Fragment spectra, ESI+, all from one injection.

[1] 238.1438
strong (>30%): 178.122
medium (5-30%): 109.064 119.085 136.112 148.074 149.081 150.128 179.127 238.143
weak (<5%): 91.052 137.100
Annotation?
Main product ions: 178.122 C11H16NO+, 136.112 C9H14N+, 109.064 C7H9O+. Likely formula C13H19NO3 ([M+H]+, ion C13H20NO3+). Elutes at 299 s.

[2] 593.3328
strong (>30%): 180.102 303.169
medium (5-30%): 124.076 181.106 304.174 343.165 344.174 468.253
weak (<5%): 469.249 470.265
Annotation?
Tentatively Urobilinogen, CCC1=C(C)C(Cc2[nH]c(Cc3[nH]c(CC4NC(=O)C(C)=C4CC)c(C)c3CCC(=O)O)c(CCC(=O)O)c2C)NC1=O (C33H44N4O6, [M+H]+). Class: Tetrapyrroles and derivatives. Elutes at 320 s.
Possible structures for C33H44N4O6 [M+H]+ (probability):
  Urobilinogen, CCC1=C(C)C(Cc2[nH]c(Cc3[nH]c(CC4NC(=O)C(C)=C4CC)c(C)c3CCC(=O)O)c(CCC(=O)O)c2C)NC1=O, p=0.65
  CCC1=C(C)C(Cc2[nH]c(Cc3[nH]c(CC4NC(=O)C(CC)=C4C)c(C)c3CCC(=O)O)c(CCC(=O)O)c2C)NC1=O, p=0.06
  not listed, p=0.29

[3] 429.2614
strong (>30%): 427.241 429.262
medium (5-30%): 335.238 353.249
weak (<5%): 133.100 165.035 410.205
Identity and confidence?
The ion is C24H38NaO5+. This scan alone may not settle the call. Elutes at 293 s.

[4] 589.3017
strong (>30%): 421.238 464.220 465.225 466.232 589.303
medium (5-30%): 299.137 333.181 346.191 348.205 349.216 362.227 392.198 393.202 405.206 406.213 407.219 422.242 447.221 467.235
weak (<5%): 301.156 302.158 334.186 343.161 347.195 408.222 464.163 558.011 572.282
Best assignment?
Likely formula C33H40N4O6 ([M+H]+, ion C33H41N4O6+). Elutes at 275 s.
Possible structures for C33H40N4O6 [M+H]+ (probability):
  CC=C1C(=CC2=NC(=Cc3[nH]c(CC4NC(=O)C(CC)=C4C)c(C)c3CCC(=O)O)C(CCC(=O)O)=C2C)NC(=O)C1C (in silico), p=0.13
  not listed, p=0.87

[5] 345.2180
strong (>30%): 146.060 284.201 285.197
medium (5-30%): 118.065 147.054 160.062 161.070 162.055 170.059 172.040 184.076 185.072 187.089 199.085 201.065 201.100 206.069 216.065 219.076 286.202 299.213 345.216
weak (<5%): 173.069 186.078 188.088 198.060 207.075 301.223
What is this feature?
Main product ions: 285.197 C18H25N2O+, 284.201 C19H26NO+, 219.076 C11H11N2O3+, 146.060 C9H8NO+. Likely formula C20H28N2O3 ([M+H]+, ion C20H29N2O3+). Elutes at 320 s.

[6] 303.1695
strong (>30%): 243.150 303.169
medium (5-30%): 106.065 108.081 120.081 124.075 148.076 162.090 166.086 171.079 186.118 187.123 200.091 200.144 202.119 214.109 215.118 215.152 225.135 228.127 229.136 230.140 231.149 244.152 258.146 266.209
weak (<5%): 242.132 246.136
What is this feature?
Main product ions: 243.150 C15H19N2O+, 215.118 C13H15N2O+, 166.086 C9H12NO2+, 162.090 C10H12NO+, 148.076 C9H10NO+, 124.075 C7H10NO+. Tentatively CCC1=C(C)C(=O)NC1=Cc1[nH]c(C)c(CCC(=O)O)c1C or a related isomer (C17H22N2O3, [M+H]+). Class: Tetrapyrroles and derivatives. Elutes at 287 s.
Possible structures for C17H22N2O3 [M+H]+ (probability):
  CCC1=C(C)C(=O)NC1=Cc1[nH]c(C)c(CCC(=O)O)c1C, p=0.20
  CCC1=C(CC)C(=Cc2[nH]cc(CCC(=O)O)c2C)NC1=O, p=0.04
  CCC1=C(C)C(=O)NC1=Cc1cc(C)c(CCCC(=O)O)[nH]1, p=0.03
  not listed, p=0.73

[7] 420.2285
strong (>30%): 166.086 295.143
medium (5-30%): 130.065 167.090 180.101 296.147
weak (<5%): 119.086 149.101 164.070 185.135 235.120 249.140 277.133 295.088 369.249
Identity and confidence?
Ion formula probably C25H30N3O3+. Elutes at 302 s.

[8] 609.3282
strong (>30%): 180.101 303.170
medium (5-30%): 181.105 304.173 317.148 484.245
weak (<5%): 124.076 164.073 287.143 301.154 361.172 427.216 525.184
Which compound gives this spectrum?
Fragments: 303.170 C17H23N2O3+, 180.101 C10H14NO2+. Likely formula C33H44N4O7 ([M+H]+, ion C33H45N4O7+). Elutes at 266 s.
Possible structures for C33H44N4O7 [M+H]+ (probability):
  CCC1=C(C)C(Cc2[nH]c(Cc3[nH]c(CC4NC(=O)C(C)=C4CCO)c(C)c3CCC(=O)O)c(CCC(=O)O)c2C)NC1=O, p=0.30
  CC=C1C(=O)NC(Cc2[nH]c(Cc3[nH]c(=CC4NC(=O)C(C)C4CC)c(=CO)c3CCC(=O)O)c(CCC(=O)O)c2C)C1C, p=0.04
  CCC1C(=O)NC(Cc2[nH]c(Cc3[nH]c(C=C4NC(=O)C(C)C4CC)c(C)c3CCC(=O)O)c(CCC(=O)O)c2C)C1=CO, p=0.04
  not listed, p=0.62

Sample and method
Organism: Acinonyx jubatus
Acquired on: maXis
Study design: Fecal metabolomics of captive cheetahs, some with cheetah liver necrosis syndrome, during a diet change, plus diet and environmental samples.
Material: feces
Treatment: pre-transition diet
Health: healthy
Project: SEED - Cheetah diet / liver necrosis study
